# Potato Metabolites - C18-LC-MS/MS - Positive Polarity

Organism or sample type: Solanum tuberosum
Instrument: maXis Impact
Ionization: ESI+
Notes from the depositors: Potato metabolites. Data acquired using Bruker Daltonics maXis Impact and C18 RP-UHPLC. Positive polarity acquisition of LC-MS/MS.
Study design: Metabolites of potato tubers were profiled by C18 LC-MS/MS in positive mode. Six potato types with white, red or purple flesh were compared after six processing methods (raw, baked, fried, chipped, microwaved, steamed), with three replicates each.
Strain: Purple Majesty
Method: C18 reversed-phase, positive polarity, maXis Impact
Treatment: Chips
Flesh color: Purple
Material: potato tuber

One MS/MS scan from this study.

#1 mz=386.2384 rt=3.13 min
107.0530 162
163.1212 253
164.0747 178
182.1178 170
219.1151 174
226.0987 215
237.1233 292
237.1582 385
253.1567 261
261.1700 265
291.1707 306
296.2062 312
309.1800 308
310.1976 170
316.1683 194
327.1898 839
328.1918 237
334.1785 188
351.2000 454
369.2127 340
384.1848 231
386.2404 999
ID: Losses from the precursor: NH3 to 369.2127, H2O + NH3 to 351.2000. No formula scored well. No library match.
